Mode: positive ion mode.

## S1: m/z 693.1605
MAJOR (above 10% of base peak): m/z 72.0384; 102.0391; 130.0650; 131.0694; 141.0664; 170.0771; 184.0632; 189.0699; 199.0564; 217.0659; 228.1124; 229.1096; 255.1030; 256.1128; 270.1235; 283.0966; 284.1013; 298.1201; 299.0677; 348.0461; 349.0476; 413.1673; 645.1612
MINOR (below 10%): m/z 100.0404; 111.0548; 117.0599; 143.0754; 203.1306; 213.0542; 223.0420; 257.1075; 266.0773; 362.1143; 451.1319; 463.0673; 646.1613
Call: Small ions: 130.0650 C9H8N+, 111.0548 C5H7N2O+. Often a marker: 130.0650 (indole methylene); isomers are possible. Observed at 3.5 min.

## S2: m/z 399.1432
MAJOR (above 10% of base peak): m/z 201.0562; 243.0642 [C14H11O4+ (C8H12O3 lost)]; 255.0643 [C15H11O4+ (C7H12O3 lost)]; 269.0807 [C16H13O4+ (C6H10O3 lost)]; 297.1117 [C18H17O4+ (C4H6O3 lost)]; 298.0880; 311.1257; 339.1213 [C20H19O5+ (C2H4O2 lost)]; 341.1013 [C19H17O6+ (C3H6O lost)]; 353.1389 [C21H21O5+ (CH2O2 lost)]; 381.1328 [C22H21O6+ (H2O lost)]; 399.1440 [C22H23O7+ (precursor)]
MINOR (below 10%): m/z 105.0738; 173.0611; 201.1647; 202.0609; 251.0667; 256.0654; 257.0466; 268.1154; 274.2648; 279.0609; 280.0706; 281.0763; 282.0867; 283.0680; 295.1028; 309.0778; 310.9978; 312.1380; 313.1123; 326.0772; 335.1262 [C21H19O4+ (CH2O2 + H2O lost)]; 342.1140; 354.1343; 382.1326
Call: Likely formula C22H22O7 ([M+H]+, ion C22H23O7+). (p = 0.88). Observed at 2.9 min.
Possible structures for C22H22O7 [M+H]+ (probability): CC(=O)CC1(O)C(=O)c2c(O)cc(C)c3c4c(c(O)c(c23)C1=O)C(C)(C)C(C)O4, p=0.30; other, p=0.70

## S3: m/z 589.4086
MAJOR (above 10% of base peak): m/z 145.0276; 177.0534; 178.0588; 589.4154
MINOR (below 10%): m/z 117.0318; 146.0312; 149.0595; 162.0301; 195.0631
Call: Tentative composition C35H57O7+. The call may need more than this one scan. Observed at 5.0 min.

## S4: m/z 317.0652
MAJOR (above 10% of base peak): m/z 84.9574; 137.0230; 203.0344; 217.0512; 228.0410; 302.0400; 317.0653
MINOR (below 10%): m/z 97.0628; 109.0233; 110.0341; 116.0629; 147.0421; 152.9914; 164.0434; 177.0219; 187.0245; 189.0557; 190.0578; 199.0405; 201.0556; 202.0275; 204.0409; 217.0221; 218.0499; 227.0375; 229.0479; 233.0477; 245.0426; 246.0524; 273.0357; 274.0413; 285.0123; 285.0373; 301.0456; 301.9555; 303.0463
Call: Ion formula C16H13O7+; adduct and structure open. Observed at 2.4 min.

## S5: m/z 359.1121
MAJOR (above 10% of base peak): m/z 229.0435; 239.0292; 252.0735; 257.0413; 271.0566; 280.0719 [C17H12O4+•]; 295.0932; 308.0652; 313.1063 [C18H17O5+ (CH2O2 lost)]; 323.0896; 326.0788 [C18H14O6+•]; 341.1006 [C19H17O6+ (H2O lost)]; 342.1035
MINOR (below 10%): m/z 211.0364; 224.0829; 225.0551; 229.0099; 241.0457; 253.0845; 254.0500; 277.0814; 279.0600; 281.0720; 283.0567; 293.0447 [C17H9O5+ (C2H10O2 lost)]; 298.0801; 309.0665; 324.0946; 327.0776; 341.0540
Call: Likely formula C19H18O7 ([M+H]+, ion C19H19O7+). (p = 0.90). Observed at 2.7 min.

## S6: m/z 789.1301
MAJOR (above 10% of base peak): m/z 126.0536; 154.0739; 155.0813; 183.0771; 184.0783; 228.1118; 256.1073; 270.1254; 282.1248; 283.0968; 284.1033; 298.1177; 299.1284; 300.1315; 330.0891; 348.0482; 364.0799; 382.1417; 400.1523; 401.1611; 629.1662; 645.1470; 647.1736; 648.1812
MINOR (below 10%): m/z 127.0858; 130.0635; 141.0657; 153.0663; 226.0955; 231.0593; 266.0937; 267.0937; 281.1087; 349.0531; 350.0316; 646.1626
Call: Small ions: 141.0657 C6H9N2O2+. Observed at 3.4 min.

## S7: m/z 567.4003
MAJOR (above 10% of base peak): m/z 70.0645 [C4H8N+]; 95.0489 [C6H7O+]; 113.0592 [C6H9O2+]; 115.0856 [C5H11N2O+]; 182.1131; 307.2721; 325.2829; 326.2833; 339.1887; 437.3321; 549.3904 [C31H53N2O6+ (H2O lost)]; 550.3946
MINOR (below 10%): m/z 85.0628; 114.0646; 227.1434 [C16H19O+]; 294.1581; 419.3197; 438.3305; 455.3490 [C25H47N2O5+ (C6H8O2 lost)]; 531.3753; 549.3207; 551.4059; 567.4030 [C31H55N2O7+ (precursor)]
Call: Tentative composition C31H55N2O7+. (p = 0.54). Observed at 3.9 min.

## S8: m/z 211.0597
MAJOR (above 10% of base peak): m/z 91.0547 [C7H7+ (C3H4O5 lost)]; 109.0271; 119.0458; 147.0440 [C9H7O2+ (CH2O2 + H2O lost)]; 151.0405; 175.0390 [C10H7O3+ (2 H2O lost)]; 193.0486 [C10H9O4+ (H2O lost)]; 211.0591 [C10H11O5+ (precursor)]
MINOR (below 10%): m/z 81.0312; 85.0269; 95.0479; 115.0599; 123.0435 [C7H7O2+ (C3H4O3 lost)]; 128.1411; 129.0030; 133.0267; 137.0601; 153.0218; 169.0478; 190.9819; 192.0618; 194.0509
Call: Tentative composition C10H11O5+. The call may need more than this one scan. (p = 0.74). Observed at 3.1 min.
Possible structures for C10H10O5 [M+H]+ (probability): 2,4-diacetylphloroglucinol, CC(=O)c1c(O)cc(O)c(C(C)=O)c1O, p=0.37; 3,5-diacetyl-4-hydroxy-6-methylpyran-2-one, CC(=O)c1c(C)oc(=O)c(C(C)=O)c1O, p=0.04; other, p=0.59

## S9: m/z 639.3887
MAJOR (above 10% of base peak): m/z 117.0336 [C8H5O+]; 145.0271; 177.0540 [C10H9O3+]
MINOR (below 10%): m/z 149.0572; 178.0589
Call: Tentative composition C38H55O8+. (p = 0.74). Observed at 5.2 min.

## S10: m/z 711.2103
MAJOR (above 10% of base peak): m/z 283.0541; 284.0630; 313.0688; 314.0712; 337.0661; 367.0873 [C13H19O12+]; 379.0869 [C14H19O12+]; 397.0971 [C14H21O13+]; 403.0157 [C14H11O14+]; 415.1034 [C21H19O9+]; 416.1052; 433.1115 [C21H21O10+]; 434.1205 [C21H22O10+•]; 487.0454; 565.1530 [C26H29O14+ (C6H10O4 lost)]; 579.1625
MINOR (below 10%): m/z 131.0567; 188.2089; 251.0819; 267.0639 [C16H11O4+]; 270.0448; 271.0585; 295.0649 [C10H15O10+]; 309.0650 [C7H17O13+]; 311.0503; 323.0891; 338.0857; 349.0729; 361.0558 [C17H13O9+]; 427.0157 [C16H11O14+]; 432.9596; 483.1009; 484.0414; 486.5692; 505.0281; 561.1582 [C27H29O13+ (C5H10O5 lost)]
Call: Likely formula C32H38O18 ([M+H]+, ion C32H39O18+). (p = 0.84). Observed at 2.1 min.

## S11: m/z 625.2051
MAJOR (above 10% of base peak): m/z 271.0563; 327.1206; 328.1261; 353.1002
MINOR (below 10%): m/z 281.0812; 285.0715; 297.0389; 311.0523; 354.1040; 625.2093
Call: Formula candidates: C28H37N2O12S+ 0.10. Observed at 4.0 min.

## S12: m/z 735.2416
MAJOR (above 10% of base peak): m/z 364.0915 [C19H17NaO6+•]; 379.1151 [C20H20NaO6+]; 380.1182
MINOR (below 10%): m/z 357.1317
Call: Tentative composition C40H40NaO12+. (p = 0.58). Observed at 3.2 min.

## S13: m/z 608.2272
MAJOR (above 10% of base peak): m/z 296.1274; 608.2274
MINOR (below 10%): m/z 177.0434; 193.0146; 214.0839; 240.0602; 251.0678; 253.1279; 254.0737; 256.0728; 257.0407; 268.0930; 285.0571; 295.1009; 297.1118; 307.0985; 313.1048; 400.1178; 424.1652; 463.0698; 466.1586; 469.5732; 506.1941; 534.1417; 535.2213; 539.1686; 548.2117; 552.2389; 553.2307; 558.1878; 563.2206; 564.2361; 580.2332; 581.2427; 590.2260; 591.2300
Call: Neutral losses: CO to 580.2332, CO2 to 564.2361. Observed at 3.1 min.

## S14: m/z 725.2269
MAJOR (above 10% of base peak): m/z 71.0478; 283.0577; 297.0746 [C17H13O5+]; 313.0695 [C17H13O6+]; 323.0935; 327.0865 [C18H15O6+]; 337.0620 [C8H17O14+]; 351.0782 [C9H19O14+]; 367.0757; 379.0797 [C21H15O7+]; 415.1029 [C21H19O9+]; 429.1138; 433.1113 [C21H21O10+]; 434.1060 [C17H22O13+•]; 579.1649
MINOR (below 10%): m/z 84.8987; 101.0493; 221.1917; 295.0547; 298.0689; 299.0812; 312.9662 [C7H5O14+]; 314.0726; 328.0851; 329.0949 [C25H13O+]; 338.0757; 349.0646; 361.0158; 397.0935 [C21H17O8+]; 398.0983; 399.1151 [C14H23O13+]; 405.0524 [C11H17O16+]; 415.5035; 416.1066; 470.6696; 593.1783
Call: Likely formula C33H40O18 ([M+H]+, ion C33H41O18+). Likely class: Flavonoids. (p = 0.81). Observed at 2.1 min.

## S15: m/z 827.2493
MAJOR (above 10% of base peak): m/z 364.0871; 393.0934 [C20H18NaO7+]; 394.0969; 421.1316 [C15H26NaO12+]; 425.1194; 425.2463; 426.1225
MINOR (below 10%): m/z 135.0767; 153.0208; 165.0170; 167.0706; 290.1438; 299.0803; 311.0904; 331.0290; 333.1292; 335.0450; 365.0937; 366.0929; 371.1843; 373.1103; 390.1840; 409.0337; 423.2234; 426.0764; 427.1029; 431.3041; 467.0805; 565.1981
Call: Tentative composition C42H44NaO16+. (p = 0.84). Observed at 2.9 min.

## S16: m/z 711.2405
MAJOR (above 10% of base peak): m/z 87.0041; 285.0395 [C15H9O6+]; 286.0408; 323.0904; 327.0829 [C16H16NaO6+]; 327.1203 [C17H20NaO5+]; 340.0935; 356.1217 [C18H21NaO6+•]; 357.1289 [C27H17O+]; 637.2012 [C35H34NaO10+ (C3H6O2 lost)]; 679.2153 [C37H36NaO11+ (CH4O lost)]; 680.2125; 711.2400 [C38H40NaO12+ (precursor)]
MINOR (below 10%): m/z 155.0862 [C12H11+]; 229.1079 [C11H17O5+]; 270.1119; 271.0591; 298.0703; 305.0770 [C17H14NaO4+]; 324.0918; 325.0661; 338.1044; 341.1168 [C23H17O3+]; 355.0883 [C12H19O12+]; 355.1217; 358.1326; 395.1019; 425.1406; 471.1118; 604.1768; 618.1974; 633.2019; 635.2397; 638.2173; 651.1653; 662.2025
Call: Tentative composition C38H40NaO12+. (p = 0.54). Observed at 3.9 min.

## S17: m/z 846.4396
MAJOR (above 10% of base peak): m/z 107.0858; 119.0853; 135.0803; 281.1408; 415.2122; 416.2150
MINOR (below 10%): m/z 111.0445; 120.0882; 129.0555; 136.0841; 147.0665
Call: Small ions: 129.0555 C6H9O3+, 119.0853 C9H11+, 107.0858 C8H11+. Observed at 3.5 min.

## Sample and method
Mass spectrometer: Maxis II HD Bruker q-TOF
Run details: run type: standard; material: 1-(3-acetyl-2,4,6-trihydroxyphenyl)ethanone
Title: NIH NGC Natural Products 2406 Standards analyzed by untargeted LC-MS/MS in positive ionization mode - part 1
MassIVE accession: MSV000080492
